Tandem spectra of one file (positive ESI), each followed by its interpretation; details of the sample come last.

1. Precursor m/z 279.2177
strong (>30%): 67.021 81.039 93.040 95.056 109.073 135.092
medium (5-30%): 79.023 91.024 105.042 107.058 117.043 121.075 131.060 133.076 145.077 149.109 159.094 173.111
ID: Low-mass fragments fit 135.092 C8H11N2+, 133.076 C8H9N2+. No confident formula. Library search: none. Observed at 5.0 min.

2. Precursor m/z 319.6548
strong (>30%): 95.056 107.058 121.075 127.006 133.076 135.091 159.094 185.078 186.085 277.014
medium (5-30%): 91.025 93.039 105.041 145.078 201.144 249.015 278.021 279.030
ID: No confident formula. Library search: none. Observed at 4.4 min.

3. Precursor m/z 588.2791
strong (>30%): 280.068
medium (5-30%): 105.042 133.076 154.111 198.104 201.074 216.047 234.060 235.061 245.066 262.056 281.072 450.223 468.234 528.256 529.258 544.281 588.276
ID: Mass differences fit C2H4O2 to 528.256. Low-mass fragments fit 133.076 C8H9N2+. No confident formula. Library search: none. Observed at 4.3 min.

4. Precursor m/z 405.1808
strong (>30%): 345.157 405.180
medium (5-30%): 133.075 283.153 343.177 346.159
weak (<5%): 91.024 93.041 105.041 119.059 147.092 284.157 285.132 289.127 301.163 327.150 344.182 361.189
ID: Mass differences fit C2H4O2 to 345.157. Low-mass fragments fit 133.075 C8H9N2+. Ranked ion formulas (unconfirmed): C16H29N4O6S+ 0.20. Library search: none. Observed at 4.2 min.

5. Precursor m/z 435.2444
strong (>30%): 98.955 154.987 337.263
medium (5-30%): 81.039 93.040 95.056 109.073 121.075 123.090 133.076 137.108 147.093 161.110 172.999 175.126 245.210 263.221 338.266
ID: Low-mass fragments fit 137.108 C8H13N2+, 133.076 C8H9N2+. No confident formula. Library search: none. Observed at 5.1 min.

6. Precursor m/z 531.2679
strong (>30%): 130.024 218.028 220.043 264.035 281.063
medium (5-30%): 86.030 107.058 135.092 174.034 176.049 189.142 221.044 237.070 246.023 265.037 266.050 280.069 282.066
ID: Low-mass fragments fit 135.092 C8H11N2+. No confident formula. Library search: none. Observed at 4.7 min.

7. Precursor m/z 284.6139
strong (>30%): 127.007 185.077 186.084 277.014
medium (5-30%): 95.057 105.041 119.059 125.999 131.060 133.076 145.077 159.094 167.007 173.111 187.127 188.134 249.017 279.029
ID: No confident formula. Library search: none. Observed at 3.7 min.

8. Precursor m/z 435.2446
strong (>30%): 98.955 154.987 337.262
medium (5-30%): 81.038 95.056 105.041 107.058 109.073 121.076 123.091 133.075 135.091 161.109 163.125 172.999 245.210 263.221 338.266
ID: Low-mass fragments fit 135.091 C8H11N2+, 133.075 C8H9N2+, 123.091 C7H11N2+, 121.076 C7H9N2+. No confident formula. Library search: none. Observed at 5.1 min.

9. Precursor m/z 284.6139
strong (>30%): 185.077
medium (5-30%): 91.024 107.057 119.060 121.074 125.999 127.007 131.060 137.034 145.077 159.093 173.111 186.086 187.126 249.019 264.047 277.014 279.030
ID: No confident formula. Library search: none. Observed at 3.7 min.

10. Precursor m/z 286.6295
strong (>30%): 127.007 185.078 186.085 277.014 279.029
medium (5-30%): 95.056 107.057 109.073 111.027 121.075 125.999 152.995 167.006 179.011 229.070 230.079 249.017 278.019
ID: No confident formula. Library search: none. Observed at 4.4 min.

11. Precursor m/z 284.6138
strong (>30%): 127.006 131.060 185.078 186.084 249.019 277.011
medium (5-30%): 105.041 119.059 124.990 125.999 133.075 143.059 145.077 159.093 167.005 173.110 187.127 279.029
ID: No confident formula. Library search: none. Observed at 4.0 min.

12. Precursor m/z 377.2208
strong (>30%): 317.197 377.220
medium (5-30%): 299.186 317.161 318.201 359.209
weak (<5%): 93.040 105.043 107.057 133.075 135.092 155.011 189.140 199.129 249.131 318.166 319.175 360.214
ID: Mass differences fit H2O to 359.209. Ranked ion formulas (unconfirmed): C17H34N2O5P+ 0.64. If right, neutral C17H33N2O5P, [M+H]+. If C17H34N2O5P+: fragments: 359.209 C17H32N2O4P+, 317.197 C15H30N2O3P+, 317.161 C14H26N2O4P+. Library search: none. Observed at 4.3 min.

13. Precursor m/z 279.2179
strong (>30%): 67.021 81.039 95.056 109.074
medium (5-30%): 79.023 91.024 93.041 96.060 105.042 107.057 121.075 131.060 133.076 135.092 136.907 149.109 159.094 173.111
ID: Low-mass fragments fit 135.092 C8H11N2+, 133.076 C8H9N2+. No confident formula. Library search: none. Observed at 5.0 min.

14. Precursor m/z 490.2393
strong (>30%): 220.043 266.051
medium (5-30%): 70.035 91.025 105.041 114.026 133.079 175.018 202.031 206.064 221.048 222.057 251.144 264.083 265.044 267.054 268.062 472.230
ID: No confident formula. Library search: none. Observed at 3.7 min.

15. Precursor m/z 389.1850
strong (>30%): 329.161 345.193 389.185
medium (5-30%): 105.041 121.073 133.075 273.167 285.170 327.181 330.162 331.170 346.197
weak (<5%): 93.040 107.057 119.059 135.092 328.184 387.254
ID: Low-mass fragments fit 135.092 C8H11N2+, 133.075 C8H9N2+. No confident formula. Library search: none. Observed at 4.7 min.

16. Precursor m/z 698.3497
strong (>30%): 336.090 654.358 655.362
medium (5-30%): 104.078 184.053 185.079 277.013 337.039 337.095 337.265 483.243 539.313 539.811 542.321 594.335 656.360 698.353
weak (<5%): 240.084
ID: Ion formula probably C32H49N7NaO9+. Estimated probability 0.51. Observed at 4.8 min.
Peak assignments: 337.265: C23H33N2+ | 654.358: C31H49N7NaO7+ | 698.353: C32H49N7NaO9+ precursor

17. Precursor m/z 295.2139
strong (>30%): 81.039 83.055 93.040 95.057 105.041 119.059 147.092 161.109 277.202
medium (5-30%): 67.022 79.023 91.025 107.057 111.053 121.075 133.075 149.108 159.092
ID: Mass differences fit H2O to 277.202. Low-mass fragments fit 133.075 C8H9N2+. No confident formula. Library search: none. Observed at 4.1 min.

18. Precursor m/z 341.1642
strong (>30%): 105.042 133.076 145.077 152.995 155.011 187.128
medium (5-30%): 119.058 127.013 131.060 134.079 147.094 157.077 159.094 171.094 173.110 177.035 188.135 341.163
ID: Low-mass fragments fit 133.076 C8H9N2+, 131.060 C8H7N2+. No confident formula. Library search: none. Observed at 4.5 min.

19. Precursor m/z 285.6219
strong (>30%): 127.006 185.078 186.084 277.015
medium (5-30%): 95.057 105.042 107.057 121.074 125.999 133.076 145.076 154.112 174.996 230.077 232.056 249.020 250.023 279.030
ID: No confident formula. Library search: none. Observed at 3.8 min.

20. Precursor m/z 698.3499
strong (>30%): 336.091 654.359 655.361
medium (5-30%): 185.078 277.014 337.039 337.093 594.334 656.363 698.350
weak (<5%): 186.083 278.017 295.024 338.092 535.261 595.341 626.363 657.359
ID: Ion formula probably C32H49N7NaO9+. Estimated probability 0.51. Observed at 4.7 min.
Peak assignments: 654.359: C31H49N7NaO7+ | 698.350: C32H49N7NaO9+ precursor

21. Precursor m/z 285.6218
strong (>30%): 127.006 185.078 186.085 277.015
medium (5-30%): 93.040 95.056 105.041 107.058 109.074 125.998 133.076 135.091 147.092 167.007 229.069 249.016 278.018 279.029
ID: No confident formula. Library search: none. Observed at 3.8 min.

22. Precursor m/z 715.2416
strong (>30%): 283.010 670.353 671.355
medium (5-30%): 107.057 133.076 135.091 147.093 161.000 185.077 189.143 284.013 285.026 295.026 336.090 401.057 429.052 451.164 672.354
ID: Low-mass fragments fit 135.091 C8H11N2+, 133.076 C8H9N2+. No confident formula. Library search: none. Observed at 4.2 min.

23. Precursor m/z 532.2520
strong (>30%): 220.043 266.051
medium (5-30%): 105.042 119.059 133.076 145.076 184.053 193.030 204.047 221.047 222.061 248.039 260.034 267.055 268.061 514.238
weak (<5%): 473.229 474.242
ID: Low-mass fragments fit 145.076 C9H9N2+, 133.076 C8H9N2+. No confident formula. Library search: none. Observed at 3.9 min.

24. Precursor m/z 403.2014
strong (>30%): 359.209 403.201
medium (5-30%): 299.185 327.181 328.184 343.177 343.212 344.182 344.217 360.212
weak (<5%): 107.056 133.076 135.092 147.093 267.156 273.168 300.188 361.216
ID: Ion formula probably C25H27N2O3+. This scan alone may not settle the call. Observed at 5.1 min.

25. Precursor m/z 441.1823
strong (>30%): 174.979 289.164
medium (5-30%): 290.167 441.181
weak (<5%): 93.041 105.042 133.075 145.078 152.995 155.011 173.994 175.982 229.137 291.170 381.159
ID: Ranked ion formulas (unconfirmed): C17H34N2O7PS+ 0.13. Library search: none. Observed at 4.5 min.

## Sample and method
Source given for the study: Several mushrooms species
Acquired on: impact HD
Extract: methanol
Material: mushroom fruiting body tissue
Setting: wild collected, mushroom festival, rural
Project: Mount Pisgah Mushrooms 2019 Samples
MassIVE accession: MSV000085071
